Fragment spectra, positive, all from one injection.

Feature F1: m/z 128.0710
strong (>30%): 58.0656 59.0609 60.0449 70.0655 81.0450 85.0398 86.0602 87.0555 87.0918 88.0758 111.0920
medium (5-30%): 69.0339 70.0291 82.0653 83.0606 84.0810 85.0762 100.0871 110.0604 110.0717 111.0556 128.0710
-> Ion formula probably C6H10NO2+. It comes off at 7.2 min.

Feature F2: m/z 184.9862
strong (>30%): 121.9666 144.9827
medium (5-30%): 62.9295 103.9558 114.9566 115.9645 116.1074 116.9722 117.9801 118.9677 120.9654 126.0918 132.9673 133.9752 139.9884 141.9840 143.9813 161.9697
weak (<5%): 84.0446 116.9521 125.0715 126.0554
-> Reads as inorganic or metal-containing ion. Estimated probability 0.80. It comes off at 7.2 min.

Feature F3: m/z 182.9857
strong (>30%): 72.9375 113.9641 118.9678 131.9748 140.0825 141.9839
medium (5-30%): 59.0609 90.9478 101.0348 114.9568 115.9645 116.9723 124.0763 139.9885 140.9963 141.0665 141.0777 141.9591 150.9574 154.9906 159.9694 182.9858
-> Reads as inorganic or metal-containing ion. Estimated probability 0.80. It comes off at 7.2 min.

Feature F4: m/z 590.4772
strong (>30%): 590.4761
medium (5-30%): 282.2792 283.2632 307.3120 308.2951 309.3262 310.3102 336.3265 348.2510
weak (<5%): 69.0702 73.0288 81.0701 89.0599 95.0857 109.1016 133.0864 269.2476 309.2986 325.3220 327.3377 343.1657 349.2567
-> Small ions: 133.0864 C6H13O3+, 109.1016 C8H13+, 95.0857 C7H11+, 89.0599 C4H9O2+, 81.0701 C6H9+, 73.0288 C3H5O2+, 69.0702 C5H9+. It comes off at 7.2 min.

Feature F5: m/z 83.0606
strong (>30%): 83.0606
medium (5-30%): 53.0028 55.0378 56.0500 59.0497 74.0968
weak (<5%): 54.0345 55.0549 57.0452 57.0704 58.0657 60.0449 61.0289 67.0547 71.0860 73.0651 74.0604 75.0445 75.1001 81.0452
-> C4H7N2+; most likely C4H6N2 as [M+H]+. No structure assigned. It comes off at 7.3 min.

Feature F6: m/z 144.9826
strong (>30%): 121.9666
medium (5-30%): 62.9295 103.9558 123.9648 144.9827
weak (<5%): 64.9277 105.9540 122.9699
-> Reads as inorganic or metal-containing ion. Estimated probability 0.80. It comes off at 7.3 min.

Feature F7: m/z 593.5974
strong (>30%): 309.3269 [C20H41N2+] 310.3110 [C20H40NO+]
medium (5-30%): 282.2797 [C18H36NO+] 311.3143 327.3374 [C20H43N2O+] 328.3408 337.3583 [C22H45N2+] 338.3421 [C22H44NO+]
weak (<5%): 72.0812 355.3692 593.6009 [C38H77N2O2+ precursor]
-> Likely CCCCCCCCCCCCCCCCCC(=O)NCCNC(=O)CCCCCCCCCCCCCCCCC or a close isomer (C38H76N2O2, [M+H]+). Likely class: Fatty Acyls. Estimated probability 0.75. It comes off at 7.3 min.
Possible structures for C38H76N2O2 [M+H]+ (probability): CCCCCCCCCCCCCCCCCC(=O)NCCNC(=O)CCCCCCCCCCCCCCCCC (0.75); other (0.25)

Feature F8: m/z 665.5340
strong (>30%): 665.5341 [C38H74NaO7+ precursor]
medium (5-30%): 115.0370 [C3H8NaO3+] 171.0143 325.2356 [C17H34NaO4+] 353.2665 [C19H38NaO4+]
weak (<5%): 57.0704 59.0497 [C3H7O+] 81.0701 [C6H9+] 89.0599 95.0856 133.0865 153.0036 [C3H5O7+] 155.0193 [C3H7O7+] 194.0309 311.2944 [C20H39O2+] 326.2394 335.2562 [C19H36NaO3+] 354.2707 363.2873 391.3065 [C21H43O6+] 414.3210 643.5877
-> Ion formula probably C38H74NaO7+. This scan alone may not settle the call. Estimated probability 0.72. It comes off at 7.3 min.

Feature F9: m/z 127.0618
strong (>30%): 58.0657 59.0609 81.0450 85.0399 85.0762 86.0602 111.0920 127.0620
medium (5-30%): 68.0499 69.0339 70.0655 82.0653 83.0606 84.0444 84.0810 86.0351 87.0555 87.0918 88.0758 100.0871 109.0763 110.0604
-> Small ions: 110.0604 C6H8NO+, 88.0758 C4H10NO+, 86.0602 C4H8NO+, 85.0399 C3H5N2O+, 84.0444 C4H6NO+, 83.0606 C4H7N2+, 82.0653 C5H8N+, 81.0450 C4H5N2+, 70.0655 C4H8N+, 69.0339 C4H5O+, 68.0499 C4H6N+, 59.0609 C2H7N2+, 58.0657 C3H8N+. Possible markers: 70.0655 (proline immonium). It comes off at 7.3 min.

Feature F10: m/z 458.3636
strong (>30%): 442.3689 458.3636 [C29H48NO3+ precursor]
medium (5-30%): 57.0704 [C4H9+] 69.0702 [C5H9+] 71.0859 [C5H11+] 81.0701 [C6H9+] 83.0857 [C6H11+] 93.0700 [C7H9+] 95.0857 [C7H11+] 97.1014 [C7H13+] 107.0859 [C8H11+] 109.1014 [C8H13+] 119.0859 [C9H11+] 121.1015 [C9H13+] 123.1173 [C9H15+] 131.0862 [C10H11+] 133.1018 [C10H13+] 145.1016 [C11H13+] 147.1173 [C11H15+] 149.1328 [C11H17+] 159.1168 [C12H15+] 161.1327 [C12H17+]
-> The ion is C29H48NO3+. Estimated probability 0.96. It comes off at 7.3 min.

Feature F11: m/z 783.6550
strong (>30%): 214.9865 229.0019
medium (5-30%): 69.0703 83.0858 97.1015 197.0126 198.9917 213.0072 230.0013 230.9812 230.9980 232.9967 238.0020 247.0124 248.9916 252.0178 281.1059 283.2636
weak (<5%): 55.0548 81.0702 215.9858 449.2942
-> Small ions: 97.1015 C7H13+, 83.0858 C6H11+, 69.0703 C5H9+. It comes off at 7.3 min.

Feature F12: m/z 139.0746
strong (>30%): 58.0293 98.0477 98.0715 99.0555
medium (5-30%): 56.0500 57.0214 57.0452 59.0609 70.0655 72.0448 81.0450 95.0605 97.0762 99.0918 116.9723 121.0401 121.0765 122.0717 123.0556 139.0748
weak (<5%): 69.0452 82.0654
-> Small ions: 123.0556 C6H7N2O+, 122.0717 C6H8N3+, 99.0555 C4H7N2O+, 98.0715 C4H8N3+, 97.0762 C5H9N2+, 95.0605 C5H7N2+, 81.0450 C4H5N2+, 72.0448 C3H6NO+, 70.0655 C4H8N+, 59.0609 C2H7N2+. It comes off at 7.4 min.

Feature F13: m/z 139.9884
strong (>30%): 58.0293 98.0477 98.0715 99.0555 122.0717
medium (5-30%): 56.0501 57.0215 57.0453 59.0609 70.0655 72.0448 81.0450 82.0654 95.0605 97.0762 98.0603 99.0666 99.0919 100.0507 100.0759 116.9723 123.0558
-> No annotation. It comes off at 7.4 min.

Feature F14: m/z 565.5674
strong (>30%): 281.2955 [C18H37N2+] 282.2796 [C18H36NO+] 309.3268 [C20H41N2+] 310.3110 [C20H40NO+]
medium (5-30%): 283.2829 299.3061 [C18H39N2O+] 300.3094 311.3142 327.3372 [C20H43N2O+] 565.5676 [C36H73N2O2+ precursor]
weak (<5%): 328.3407
-> Likely N-[2-(hexadecanoylamino)ethyl]octadecanamide, CCCCCCCCCCCCCCCCCC(=O)NCCNC(=O)CCCCCCCCCCCCCCC or a close isomer (C36H72N2O2, [M+H]+). Likely class: Fatty Acyls. Estimated probability 0.73. It comes off at 7.4 min.
Possible structures for C36H72N2O2 [M+H]+ (probability): N-[2-(hexadecanoylamino)ethyl]octadecanamide, CCCCCCCCCCCCCCCCCC(=O)NCCNC(=O)CCCCCCCCCCCCCCC (0.73); other (0.27)

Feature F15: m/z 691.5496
strong (>30%): 691.5494 [C40H76NaO7+ precursor]
medium (5-30%): 115.0369 [C3H8NaO3+] 353.2666 [C19H38NaO4+]
weak (<5%): 59.0496 [C3H7O+] 69.0702 [C5H9+] 81.0701 117.0913 [C6H13O2+] 264.2691 278.2845 283.2635 [C18H35O2+] 292.3004 354.2696 361.2715 [C21H38NaO3+] 362.2751
-> C40H76NaO7+; most likely C40H76O7 as [M+Na]+. No structure assigned. Estimated probability 0.72. It comes off at 7.4 min.

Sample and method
Source: Mus musculus
Instrument: Q Exactive
Preparation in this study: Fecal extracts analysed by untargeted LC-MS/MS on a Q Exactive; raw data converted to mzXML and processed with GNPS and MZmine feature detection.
Study design: Fecal samples from additional Ldlr-/- mice were collected over time to study how diet and intermittent hypoxia and hypercapnia affect the gut metabolome, especially microbial conjugated bile acids. The design is longitudinal with repeated fecal sampling per mouse.
Material: feces
Study: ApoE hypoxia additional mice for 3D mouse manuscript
Keywords: bile acids, murine
